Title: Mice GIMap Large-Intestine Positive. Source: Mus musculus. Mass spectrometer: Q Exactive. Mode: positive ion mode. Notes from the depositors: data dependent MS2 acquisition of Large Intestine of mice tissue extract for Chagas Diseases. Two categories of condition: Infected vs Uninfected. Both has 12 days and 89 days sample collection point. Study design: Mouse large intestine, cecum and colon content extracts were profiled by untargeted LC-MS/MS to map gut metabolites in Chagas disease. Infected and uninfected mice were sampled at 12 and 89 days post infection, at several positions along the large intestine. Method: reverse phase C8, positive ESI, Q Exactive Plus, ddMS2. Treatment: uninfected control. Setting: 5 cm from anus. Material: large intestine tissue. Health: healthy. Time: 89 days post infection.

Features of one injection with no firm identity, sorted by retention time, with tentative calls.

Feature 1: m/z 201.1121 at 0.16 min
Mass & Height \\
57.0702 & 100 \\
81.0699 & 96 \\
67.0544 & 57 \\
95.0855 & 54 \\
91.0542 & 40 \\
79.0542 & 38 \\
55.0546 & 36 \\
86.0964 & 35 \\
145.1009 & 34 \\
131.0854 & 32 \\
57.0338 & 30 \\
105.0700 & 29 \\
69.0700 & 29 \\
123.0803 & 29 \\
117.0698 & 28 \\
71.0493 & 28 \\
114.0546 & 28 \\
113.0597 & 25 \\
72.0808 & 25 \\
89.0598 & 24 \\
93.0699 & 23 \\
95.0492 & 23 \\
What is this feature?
Mass differences fit C5H8O4 to 69.0700, C6H10O4 to 55.0546. Small ions: 123.0803 C8H11O+, 113.0597 C6H9O2+, 95.0855 C7H11+, 95.0492 C6H7O+, 93.0699 C7H9+, 89.0598 C4H9O2+, 81.0699 C6H9+, 79.0542 C6H7+, 72.0808 C4H10N+, 71.0493 C4H7O+, 69.0700 C5H9+, 67.0544 C5H7+, 57.0702 C4H9+, 57.0338 C3H5O+, 55.0546 C4H7+. Possible markers: 89.0598 (polyethylene glycol unit).

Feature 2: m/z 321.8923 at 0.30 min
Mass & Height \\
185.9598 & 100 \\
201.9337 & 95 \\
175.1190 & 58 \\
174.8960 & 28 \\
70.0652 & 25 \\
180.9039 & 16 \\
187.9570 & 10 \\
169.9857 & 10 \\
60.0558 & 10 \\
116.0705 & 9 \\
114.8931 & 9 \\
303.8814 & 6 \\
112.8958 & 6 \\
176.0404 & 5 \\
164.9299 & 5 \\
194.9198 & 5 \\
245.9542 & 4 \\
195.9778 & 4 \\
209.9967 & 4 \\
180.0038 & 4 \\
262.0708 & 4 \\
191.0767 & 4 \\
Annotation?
Reads as inorganic or metal-containing ion. (p = 0.80)

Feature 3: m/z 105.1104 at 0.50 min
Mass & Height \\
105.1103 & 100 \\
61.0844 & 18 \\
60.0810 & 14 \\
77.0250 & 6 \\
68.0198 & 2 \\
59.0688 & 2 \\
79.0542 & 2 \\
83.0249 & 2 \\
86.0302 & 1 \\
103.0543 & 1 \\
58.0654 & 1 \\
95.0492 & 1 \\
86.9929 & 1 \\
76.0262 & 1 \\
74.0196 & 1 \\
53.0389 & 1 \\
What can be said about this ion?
Ion formula probably C5H14NO+. What was isolated is the M+1 isotope of that ion.

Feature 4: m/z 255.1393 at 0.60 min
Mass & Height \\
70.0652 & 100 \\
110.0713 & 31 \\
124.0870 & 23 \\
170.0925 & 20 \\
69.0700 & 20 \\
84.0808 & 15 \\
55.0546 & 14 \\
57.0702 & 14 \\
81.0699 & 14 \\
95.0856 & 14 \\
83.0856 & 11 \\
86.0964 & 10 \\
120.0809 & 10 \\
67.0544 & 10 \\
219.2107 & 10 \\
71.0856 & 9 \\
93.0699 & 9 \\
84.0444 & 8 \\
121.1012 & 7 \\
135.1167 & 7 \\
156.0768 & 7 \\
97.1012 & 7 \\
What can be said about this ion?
Small ions: 135.1167 C10H15+, 124.0870 C6H10N3+, 121.1012 C9H13+, 110.0713 C5H8N3+, 97.1012 C7H13+, 95.0856 C7H11+, 93.0699 C7H9+, 83.0856 C6H11+, 81.0699 C6H9+, 71.0856 C5H11+, 69.0700 C5H9+, 67.0544 C5H7+, 57.0702 C4H9+, 55.0546 C4H7+. Possible markers: 110.0713 (histidine immonium).

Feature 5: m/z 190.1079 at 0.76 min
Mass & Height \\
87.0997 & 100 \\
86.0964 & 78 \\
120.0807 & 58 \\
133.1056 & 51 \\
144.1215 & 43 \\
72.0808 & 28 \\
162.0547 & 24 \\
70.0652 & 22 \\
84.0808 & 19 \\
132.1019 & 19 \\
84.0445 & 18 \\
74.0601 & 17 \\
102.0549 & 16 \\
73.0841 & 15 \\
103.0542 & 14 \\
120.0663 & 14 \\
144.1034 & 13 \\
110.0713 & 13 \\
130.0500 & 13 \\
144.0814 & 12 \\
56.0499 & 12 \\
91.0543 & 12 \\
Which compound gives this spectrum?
Ion formula probably C8H16NO4+.

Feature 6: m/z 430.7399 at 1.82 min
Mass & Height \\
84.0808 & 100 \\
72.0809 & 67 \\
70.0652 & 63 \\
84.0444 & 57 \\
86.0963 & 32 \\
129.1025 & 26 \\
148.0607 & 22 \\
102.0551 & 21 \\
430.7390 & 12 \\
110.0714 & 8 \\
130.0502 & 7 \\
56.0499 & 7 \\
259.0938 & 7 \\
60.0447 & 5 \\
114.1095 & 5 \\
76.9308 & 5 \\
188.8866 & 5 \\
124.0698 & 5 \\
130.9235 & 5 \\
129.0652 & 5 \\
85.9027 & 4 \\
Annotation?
Small ions: 148.0607 C5H10NO4+, 130.0502 C5H8NO3+, 129.1025 C6H13N2O+, 110.0714 C5H8N3+, 102.0551 C4H8NO2+, 86.0963 C5H12N+, 84.0808 C5H10N+, 84.0444 C4H6NO+, 72.0809 C4H10N+, 70.0652 C4H8N+, 60.0447 C2H6NO+, 56.0499 C3H6N+. Possible markers: 86.0963 (leucine or isoleucine immonium), 84.0808 (lysine or pipecolate immonium), 84.0444 (glutamate or glutamine fragment).

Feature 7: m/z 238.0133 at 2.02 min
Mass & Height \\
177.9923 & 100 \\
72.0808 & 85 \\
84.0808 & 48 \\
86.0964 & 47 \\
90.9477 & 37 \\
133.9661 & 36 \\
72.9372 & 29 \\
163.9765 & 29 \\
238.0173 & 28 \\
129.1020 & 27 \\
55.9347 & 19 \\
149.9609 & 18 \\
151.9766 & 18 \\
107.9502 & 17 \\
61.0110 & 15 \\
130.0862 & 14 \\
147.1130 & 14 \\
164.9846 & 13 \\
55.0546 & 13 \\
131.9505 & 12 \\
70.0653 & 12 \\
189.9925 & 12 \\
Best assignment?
Reads as inorganic or metal-containing ion. (p = 0.80)

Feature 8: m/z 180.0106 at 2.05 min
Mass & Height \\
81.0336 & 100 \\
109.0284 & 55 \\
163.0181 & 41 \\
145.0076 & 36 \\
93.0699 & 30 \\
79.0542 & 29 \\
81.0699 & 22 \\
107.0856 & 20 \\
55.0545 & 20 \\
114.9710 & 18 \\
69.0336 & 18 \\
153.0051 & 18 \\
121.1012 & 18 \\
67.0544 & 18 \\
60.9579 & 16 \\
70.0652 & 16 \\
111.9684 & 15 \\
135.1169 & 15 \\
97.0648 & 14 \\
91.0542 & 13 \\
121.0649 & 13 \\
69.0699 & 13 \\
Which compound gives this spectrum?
Small ions: 81.0336 C5H5O+.

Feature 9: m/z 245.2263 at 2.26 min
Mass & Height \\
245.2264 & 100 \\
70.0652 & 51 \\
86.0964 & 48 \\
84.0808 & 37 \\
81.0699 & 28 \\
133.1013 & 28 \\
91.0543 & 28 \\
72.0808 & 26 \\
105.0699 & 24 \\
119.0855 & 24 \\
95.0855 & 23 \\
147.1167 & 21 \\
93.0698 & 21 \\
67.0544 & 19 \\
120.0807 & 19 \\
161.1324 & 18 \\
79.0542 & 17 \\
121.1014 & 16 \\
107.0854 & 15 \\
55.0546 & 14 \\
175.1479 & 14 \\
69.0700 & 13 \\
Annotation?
Small ions: 161.1324 C12H17+, 147.1167 C11H15+, 133.1013 C10H13+, 121.1014 C9H13+, 119.0855 C9H11+, 107.0854 C8H11+, 105.0699 C8H9+, 95.0855 C7H11+, 93.0698 C7H9+, 91.0543 C7H7+, 81.0699 C6H9+, 79.0542 C6H7+, 69.0700 C5H9+, 67.0544 C5H7+, 55.0546 C4H7+. Possible markers: 91.0543 (benzyl or tropylium).

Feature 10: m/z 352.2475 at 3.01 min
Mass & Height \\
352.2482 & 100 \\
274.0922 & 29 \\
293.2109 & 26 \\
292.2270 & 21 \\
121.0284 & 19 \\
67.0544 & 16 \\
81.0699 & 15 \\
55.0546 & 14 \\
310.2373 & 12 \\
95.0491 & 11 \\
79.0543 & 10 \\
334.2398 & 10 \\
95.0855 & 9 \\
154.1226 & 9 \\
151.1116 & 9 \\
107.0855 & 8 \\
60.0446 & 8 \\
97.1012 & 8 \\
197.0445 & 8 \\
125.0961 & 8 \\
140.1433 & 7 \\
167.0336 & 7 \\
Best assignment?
Ion formula probably C20H34NO4+. (p = 0.69).
Annotated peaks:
- m/z 55.0546 C4H7+
- m/z 60.0446 C2H6NO+
- m/z 67.0544 C5H7+
- m/z 79.0543 C6H7+
- m/z 81.0699 C6H9+
- m/z 95.0491 C6H7O+
- m/z 95.0855 C7H11+
- m/z 97.1012 C7H13+
- m/z 107.0855 C8H11+
- m/z 121.0284 C7H5O2+
- m/z 125.0961 C8H13O+
- m/z 140.1433 C9H18N+
- m/z 151.1116 C10H15O+
- m/z 154.1226 C9H16NO+
- m/z 167.0336 C8H7O4+
- m/z 292.2270 C18H30NO2+
- m/z 293.2109 C18H29O3+
- m/z 310.2373 C18H32NO3+
- m/z 352.2482 precursor

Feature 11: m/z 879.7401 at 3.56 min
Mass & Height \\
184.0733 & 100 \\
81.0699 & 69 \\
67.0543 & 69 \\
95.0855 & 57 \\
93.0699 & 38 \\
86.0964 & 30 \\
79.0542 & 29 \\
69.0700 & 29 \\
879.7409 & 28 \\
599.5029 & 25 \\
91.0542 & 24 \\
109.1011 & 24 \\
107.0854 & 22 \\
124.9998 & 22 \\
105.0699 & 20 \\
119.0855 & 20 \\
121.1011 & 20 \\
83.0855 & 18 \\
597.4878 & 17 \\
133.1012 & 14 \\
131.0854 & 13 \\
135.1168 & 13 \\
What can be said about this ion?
Small ions: 135.1168 C10H15+, 133.1012 C10H13+, 131.0854 C10H11+, 121.1011 C9H13+, 119.0855 C9H11+, 109.1011 C8H13+, 107.0854 C8H11+, 105.0699 C8H9+, 95.0855 C7H11+, 93.0699 C7H9+, 91.0542 C7H7+, 86.0964 C5H12N+, 83.0855 C6H11+, 81.0699 C6H9+, 79.0542 C6H7+, 69.0700 C5H9+, 67.0543 C5H7+. Possible markers: 91.0542 (benzyl or tropylium).

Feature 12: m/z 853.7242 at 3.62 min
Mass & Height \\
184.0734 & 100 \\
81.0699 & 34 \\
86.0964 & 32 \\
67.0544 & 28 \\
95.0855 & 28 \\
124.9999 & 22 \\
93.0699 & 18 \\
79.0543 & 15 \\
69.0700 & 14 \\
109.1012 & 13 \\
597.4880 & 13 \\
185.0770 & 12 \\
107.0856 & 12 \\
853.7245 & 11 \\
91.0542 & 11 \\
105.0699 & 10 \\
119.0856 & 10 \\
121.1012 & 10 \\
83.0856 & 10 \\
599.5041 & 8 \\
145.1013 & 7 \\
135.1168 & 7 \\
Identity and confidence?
Small ions: 145.1013 C11H13+, 135.1168 C10H15+, 121.1012 C9H13+, 119.0856 C9H11+, 109.1012 C8H13+, 107.0856 C8H11+, 105.0699 C8H9+, 95.0855 C7H11+, 93.0699 C7H9+, 91.0542 C7H7+, 86.0964 C5H12N+, 83.0856 C6H11+, 81.0699 C6H9+, 79.0543 C6H7+, 69.0700 C5H9+, 67.0544 C5H7+.

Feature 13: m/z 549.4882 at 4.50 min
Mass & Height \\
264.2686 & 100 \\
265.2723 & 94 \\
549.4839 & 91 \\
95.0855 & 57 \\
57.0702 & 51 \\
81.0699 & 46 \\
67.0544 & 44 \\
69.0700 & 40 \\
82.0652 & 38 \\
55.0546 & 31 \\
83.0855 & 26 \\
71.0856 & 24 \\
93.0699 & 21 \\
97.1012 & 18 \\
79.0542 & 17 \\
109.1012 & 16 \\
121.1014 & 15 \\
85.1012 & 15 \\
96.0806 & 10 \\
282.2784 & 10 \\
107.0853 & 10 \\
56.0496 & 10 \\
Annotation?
Small ions: 121.1014 C9H13+, 109.1012 C8H13+, 107.0853 C8H11+, 97.1012 C7H13+, 96.0806 C6H10N+, 95.0855 C7H11+, 93.0699 C7H9+, 85.1012 C6H13+, 83.0855 C6H11+, 82.0652 C5H8N+, 81.0699 C6H9+, 79.0542 C6H7+, 71.0856 C5H11+, 69.0700 C5H9+, 67.0544 C5H7+, 57.0702 C4H9+, 56.0496 C3H6N+, 55.0546 C4H7+.

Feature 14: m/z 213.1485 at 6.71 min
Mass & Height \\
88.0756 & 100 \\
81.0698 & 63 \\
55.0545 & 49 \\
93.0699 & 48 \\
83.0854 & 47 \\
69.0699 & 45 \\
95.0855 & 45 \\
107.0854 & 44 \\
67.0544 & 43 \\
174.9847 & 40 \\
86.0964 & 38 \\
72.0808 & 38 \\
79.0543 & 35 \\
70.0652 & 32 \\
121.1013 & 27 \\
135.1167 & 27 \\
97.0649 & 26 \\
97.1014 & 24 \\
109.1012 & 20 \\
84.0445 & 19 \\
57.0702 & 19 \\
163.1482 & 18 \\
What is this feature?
Small ions: 163.1482 C12H19+, 135.1167 C10H15+, 121.1013 C9H13+, 109.1012 C8H13+, 107.0854 C8H11+, 97.1014 C7H13+, 97.0649 C6H9O+, 95.0855 C7H11+, 93.0699 C7H9+, 83.0854 C6H11+, 81.0698 C6H9+, 79.0543 C6H7+, 69.0699 C5H9+, 67.0544 C5H7+, 57.0702 C4H9+, 55.0545 C4H7+.
